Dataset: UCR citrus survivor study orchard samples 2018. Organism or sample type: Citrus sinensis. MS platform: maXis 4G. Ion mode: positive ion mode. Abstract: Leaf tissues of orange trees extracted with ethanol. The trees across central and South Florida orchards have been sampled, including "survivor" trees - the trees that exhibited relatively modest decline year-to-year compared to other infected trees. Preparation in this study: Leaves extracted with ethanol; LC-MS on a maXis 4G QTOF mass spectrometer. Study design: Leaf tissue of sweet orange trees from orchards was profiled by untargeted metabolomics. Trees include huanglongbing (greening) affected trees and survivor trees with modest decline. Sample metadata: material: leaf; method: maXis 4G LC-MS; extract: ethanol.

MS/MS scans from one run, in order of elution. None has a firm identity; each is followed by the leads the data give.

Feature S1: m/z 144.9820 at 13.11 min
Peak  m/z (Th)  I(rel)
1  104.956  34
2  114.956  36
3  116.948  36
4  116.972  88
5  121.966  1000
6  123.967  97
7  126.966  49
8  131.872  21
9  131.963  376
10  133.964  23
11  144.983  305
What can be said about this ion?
Likely inorganic or metal-containing ion.

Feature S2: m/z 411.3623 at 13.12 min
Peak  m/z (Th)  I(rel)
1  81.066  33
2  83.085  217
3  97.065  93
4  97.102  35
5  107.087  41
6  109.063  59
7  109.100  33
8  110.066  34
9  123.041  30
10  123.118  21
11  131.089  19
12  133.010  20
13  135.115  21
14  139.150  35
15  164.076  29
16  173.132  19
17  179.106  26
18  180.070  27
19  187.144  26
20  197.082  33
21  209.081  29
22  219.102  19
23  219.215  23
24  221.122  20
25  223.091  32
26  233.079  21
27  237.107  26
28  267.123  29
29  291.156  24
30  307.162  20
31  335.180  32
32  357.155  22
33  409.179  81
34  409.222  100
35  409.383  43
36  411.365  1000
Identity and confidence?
Fragments with one fitting formula: 173.132 C13H17+, 109.100 C8H13+, 97.065 C6H9O+, 83.085 C6H11+. No formula scored well. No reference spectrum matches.

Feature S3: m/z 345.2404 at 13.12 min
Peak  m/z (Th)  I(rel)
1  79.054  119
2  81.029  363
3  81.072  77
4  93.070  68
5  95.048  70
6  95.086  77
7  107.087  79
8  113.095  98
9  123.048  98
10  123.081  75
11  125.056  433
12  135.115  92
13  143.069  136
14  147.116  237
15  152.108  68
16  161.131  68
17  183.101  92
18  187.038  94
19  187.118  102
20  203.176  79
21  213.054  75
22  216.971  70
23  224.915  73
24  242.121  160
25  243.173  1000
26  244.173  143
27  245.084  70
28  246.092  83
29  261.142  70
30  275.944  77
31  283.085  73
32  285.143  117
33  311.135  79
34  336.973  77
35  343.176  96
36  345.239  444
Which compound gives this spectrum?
Tentative composition C20H34NaO3+.

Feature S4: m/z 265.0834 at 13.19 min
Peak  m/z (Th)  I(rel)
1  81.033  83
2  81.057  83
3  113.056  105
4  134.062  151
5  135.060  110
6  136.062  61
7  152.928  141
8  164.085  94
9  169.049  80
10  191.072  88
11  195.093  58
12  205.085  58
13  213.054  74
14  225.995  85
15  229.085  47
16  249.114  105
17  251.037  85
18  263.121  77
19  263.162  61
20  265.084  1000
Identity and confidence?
The ion is C15H14NaO3+. This ion alone may not settle the call.

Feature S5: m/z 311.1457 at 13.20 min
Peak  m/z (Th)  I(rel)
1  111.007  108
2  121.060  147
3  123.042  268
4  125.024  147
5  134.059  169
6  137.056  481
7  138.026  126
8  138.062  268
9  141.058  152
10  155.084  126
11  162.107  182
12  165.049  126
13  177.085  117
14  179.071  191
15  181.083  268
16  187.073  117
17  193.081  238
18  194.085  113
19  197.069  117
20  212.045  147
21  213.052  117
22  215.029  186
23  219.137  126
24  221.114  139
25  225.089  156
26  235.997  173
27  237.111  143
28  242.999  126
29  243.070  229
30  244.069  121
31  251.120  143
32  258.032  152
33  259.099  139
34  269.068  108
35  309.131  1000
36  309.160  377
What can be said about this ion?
Fragments with one fitting formula: 111.007 C5H3O3+. No formula scored well. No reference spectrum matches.

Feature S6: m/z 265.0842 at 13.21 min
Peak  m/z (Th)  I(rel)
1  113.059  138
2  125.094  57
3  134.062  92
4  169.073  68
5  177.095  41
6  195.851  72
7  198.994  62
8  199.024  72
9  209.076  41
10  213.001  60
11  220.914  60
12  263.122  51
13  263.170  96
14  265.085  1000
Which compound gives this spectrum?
The ion is C15H14NaO3+. This ion alone may not settle the call.

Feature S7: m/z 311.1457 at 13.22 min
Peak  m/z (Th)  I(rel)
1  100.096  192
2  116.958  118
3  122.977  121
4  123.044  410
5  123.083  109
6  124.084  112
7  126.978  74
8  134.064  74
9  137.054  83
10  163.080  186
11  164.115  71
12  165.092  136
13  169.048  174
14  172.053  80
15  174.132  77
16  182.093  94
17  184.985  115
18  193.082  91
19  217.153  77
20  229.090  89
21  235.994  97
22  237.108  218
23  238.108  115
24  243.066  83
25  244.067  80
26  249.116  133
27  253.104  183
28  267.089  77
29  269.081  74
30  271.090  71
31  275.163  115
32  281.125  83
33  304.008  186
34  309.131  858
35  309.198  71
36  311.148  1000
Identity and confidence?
Tentative composition C14H24NaO6+. A better scan would help confirm this.

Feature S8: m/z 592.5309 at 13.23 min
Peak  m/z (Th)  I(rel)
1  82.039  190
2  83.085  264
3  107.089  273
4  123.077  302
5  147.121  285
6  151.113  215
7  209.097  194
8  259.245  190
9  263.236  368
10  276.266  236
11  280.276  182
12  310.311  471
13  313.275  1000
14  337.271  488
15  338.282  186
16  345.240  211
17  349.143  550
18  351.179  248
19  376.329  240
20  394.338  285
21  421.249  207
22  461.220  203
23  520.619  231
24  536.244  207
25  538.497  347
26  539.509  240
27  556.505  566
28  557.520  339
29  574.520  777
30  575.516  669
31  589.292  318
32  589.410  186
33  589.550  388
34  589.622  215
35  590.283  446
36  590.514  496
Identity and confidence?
Tentative composition C37H70NO4+.

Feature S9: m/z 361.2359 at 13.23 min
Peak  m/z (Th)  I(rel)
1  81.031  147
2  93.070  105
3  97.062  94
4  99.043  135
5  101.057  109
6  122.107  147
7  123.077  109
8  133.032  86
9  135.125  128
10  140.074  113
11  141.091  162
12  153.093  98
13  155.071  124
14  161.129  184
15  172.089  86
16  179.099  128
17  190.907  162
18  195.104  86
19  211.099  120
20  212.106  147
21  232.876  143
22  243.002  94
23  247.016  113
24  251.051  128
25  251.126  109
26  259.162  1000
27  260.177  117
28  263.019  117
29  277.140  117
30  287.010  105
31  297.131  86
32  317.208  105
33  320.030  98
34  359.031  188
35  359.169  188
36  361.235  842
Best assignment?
Tentative composition C22H33O4+. A better scan would help confirm this. Much of the strong signal is not assigned to this ion.

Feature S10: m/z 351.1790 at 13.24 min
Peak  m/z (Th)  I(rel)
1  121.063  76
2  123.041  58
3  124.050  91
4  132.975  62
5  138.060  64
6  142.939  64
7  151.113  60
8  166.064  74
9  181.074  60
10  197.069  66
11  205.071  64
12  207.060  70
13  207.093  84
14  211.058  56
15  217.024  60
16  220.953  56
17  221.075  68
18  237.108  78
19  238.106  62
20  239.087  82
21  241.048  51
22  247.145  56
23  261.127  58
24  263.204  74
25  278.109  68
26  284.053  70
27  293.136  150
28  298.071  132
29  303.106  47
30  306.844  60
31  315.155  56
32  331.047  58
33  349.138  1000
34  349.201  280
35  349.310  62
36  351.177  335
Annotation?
Tentative composition C17H28NaO6+. A better scan would help confirm this. Much of the strong signal is not assigned to this ion.

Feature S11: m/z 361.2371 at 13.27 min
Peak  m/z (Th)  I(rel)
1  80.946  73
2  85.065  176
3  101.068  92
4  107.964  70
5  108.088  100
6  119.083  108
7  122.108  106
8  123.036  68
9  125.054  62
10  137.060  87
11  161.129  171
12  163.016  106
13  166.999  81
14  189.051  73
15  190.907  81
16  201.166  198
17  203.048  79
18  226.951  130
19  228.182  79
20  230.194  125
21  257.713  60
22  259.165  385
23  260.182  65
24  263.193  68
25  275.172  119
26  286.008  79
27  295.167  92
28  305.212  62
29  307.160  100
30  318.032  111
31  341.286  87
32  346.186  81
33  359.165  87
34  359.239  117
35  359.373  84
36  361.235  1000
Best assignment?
Tentative composition C22H33O4+.

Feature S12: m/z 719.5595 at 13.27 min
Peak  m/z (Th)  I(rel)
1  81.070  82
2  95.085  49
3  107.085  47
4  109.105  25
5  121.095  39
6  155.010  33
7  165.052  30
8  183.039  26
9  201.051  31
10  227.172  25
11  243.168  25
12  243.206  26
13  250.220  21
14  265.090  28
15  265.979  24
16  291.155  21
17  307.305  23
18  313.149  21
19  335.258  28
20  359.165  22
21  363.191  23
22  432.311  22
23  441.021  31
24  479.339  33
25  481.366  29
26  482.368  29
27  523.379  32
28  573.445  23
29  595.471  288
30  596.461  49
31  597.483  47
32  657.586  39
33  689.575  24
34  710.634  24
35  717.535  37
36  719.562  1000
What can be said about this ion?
Fragments with one fitting formula: 107.085 C8H11+, 95.085 C7H11+, 81.070 C6H9+. No formula scored well. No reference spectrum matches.

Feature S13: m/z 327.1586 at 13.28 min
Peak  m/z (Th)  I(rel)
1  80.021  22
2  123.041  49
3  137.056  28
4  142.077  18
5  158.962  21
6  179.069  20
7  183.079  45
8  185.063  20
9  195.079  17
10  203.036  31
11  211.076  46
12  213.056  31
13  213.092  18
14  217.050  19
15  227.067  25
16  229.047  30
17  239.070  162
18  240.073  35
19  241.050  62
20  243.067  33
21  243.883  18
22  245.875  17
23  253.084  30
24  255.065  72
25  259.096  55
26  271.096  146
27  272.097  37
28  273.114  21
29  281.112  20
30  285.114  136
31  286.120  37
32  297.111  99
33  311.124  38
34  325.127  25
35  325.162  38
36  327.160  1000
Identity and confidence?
C20H23O4+; most likely C20H22O4 as [M+H]+. No structure assigned.

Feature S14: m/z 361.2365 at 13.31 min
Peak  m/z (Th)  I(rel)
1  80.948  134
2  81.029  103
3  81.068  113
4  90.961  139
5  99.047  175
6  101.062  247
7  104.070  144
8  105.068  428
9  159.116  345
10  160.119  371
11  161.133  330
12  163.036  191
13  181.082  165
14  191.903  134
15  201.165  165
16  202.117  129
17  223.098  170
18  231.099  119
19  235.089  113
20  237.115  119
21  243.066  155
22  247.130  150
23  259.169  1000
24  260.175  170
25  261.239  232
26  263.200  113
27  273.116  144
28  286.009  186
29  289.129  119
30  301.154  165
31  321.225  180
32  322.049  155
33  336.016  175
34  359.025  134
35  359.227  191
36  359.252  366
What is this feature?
Fragments with one fitting formula: 159.116 C12H15+, 104.070 C4H10NO2+. No formula scored well. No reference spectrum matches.

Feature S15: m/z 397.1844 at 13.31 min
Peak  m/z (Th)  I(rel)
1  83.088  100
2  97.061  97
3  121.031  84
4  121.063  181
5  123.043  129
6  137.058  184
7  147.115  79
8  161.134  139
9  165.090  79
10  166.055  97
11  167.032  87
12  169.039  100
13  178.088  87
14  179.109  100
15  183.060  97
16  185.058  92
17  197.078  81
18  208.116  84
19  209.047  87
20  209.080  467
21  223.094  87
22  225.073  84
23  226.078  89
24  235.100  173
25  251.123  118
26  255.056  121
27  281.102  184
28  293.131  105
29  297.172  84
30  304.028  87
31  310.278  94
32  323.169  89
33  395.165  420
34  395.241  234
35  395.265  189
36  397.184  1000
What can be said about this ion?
Tentative composition C18H30NaO8+. A better scan would help confirm this.
